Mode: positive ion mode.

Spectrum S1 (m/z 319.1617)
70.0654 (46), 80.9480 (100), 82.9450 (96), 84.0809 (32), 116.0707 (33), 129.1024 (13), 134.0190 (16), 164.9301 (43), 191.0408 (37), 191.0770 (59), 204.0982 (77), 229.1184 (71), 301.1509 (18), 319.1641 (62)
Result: Precursor loses H2O to 301.1509. Ion C12H23N4O6+, likely [M+H]+ of C12H22N4O6; structure open. This scan alone may not settle the call. (p = 0.81). Retention 0.2 min.

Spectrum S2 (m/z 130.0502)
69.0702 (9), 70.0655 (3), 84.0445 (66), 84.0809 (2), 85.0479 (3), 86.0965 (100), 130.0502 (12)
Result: Precursor loses CH2O2 to 84.0445. Ion formula C5H8NO3+; adduct and structure open. Much of the strong signal is not assigned to this ion. Retention 0.3 min.

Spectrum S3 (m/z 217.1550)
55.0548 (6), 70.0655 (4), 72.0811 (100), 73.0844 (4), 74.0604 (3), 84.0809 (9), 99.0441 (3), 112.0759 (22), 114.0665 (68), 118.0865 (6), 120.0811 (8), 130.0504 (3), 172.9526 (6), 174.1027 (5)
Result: Assigned ions: 120.0811 C8H10N+, 112.0759 C6H10NO+, 84.0809 C5H10N+, 72.0811 C4H10N+. [M+H]+ of C10H20N2O3; a weak lead is Valylvaline, CC(C)C(N)C(=O)NC(C(=O)O)C(C)C or something close to it. Likely class: Carboxylic acids and derivatives. (p = 0.50). Retention 0.5 min.
Structure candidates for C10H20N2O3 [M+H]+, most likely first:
  Valylvaline, CC(C)C(N)C(=O)NC(C(=O)O)C(C)C: 0.50
  other: 0.50

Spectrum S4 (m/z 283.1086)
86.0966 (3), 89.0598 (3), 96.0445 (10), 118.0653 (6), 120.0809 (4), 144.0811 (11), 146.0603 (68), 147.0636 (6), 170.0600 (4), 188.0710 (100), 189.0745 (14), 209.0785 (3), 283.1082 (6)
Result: Ion formula probably C16H15N2O3+. This scan alone may not settle the call. (p = 0.90). Retention 2.3 min.
Structure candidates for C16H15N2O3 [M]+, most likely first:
  O=C(O)C(Cc1c[nH]c2ccccc12)[n+]1cccc(O)c1 (in silico): 0.18
  other: 0.82

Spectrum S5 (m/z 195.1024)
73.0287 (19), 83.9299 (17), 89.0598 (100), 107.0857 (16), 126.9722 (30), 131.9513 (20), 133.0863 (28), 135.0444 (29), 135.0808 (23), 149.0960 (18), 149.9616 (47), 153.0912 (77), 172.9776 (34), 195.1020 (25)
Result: Precursor loses C2H2O to 153.0912, CH2O2 to 149.0960, C2H4O2 to 135.0808. Assigned ions: 153.0912 C9H13O2+, 135.0808 C9H11O+, 135.0444 C8H7O2+, 73.0287 C3H5O2+. Ion C11H15O3+, likely [M+H]+ of C11H14O3; structure open. (p = 0.89). Retention 2.3 min.

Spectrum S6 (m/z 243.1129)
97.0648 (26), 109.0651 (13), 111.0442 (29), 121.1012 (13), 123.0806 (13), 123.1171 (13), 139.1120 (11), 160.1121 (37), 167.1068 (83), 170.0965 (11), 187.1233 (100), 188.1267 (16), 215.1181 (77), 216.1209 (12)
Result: Precursor loses CO to 215.1181. Assigned ions: 215.1181 C13H15N2O+, 187.1233 C12H15N2+. Ion formula probably C14H15N2O2+. (p = 0.74). Retention 2.6 min.

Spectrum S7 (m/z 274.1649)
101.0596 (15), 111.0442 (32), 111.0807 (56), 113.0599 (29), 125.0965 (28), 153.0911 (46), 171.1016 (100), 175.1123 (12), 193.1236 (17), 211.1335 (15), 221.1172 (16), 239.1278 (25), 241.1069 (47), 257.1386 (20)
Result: Precursor loses NH3 to 257.1386, H2O + NH3 to 239.1278. Ion formula C13H24NO5+; adduct and structure open. This scan alone may not settle the call. (p = 0.91). Retention 3.0 min.

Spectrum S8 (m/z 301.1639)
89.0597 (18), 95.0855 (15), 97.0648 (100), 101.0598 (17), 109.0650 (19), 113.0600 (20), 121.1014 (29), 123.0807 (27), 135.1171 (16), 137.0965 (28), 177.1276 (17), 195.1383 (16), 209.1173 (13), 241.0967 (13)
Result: Precursor loses C6H12O6 to 121.1014. Ion formula C15H25O6+; adduct and structure open. This scan alone may not settle the call. (p = 0.93). Retention 3.3 min.

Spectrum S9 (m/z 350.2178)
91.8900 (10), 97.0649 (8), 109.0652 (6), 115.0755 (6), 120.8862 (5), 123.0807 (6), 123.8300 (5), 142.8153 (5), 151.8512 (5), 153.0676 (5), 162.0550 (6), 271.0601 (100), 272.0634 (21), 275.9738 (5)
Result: Ion formula C16H32NO7+; adduct and structure open. This scan alone may not settle the call. Much of the strong signal is not assigned to this ion. Retention 3.4 min.

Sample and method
Organism or sample type: Mus musculus
Mass spectrometer: Q Exactive
Sample metadata: material: feces; treatment: mono-colonized with Lactobacillus rhamnosus
Dataset: Mono-Colonized GF Reporter Mice
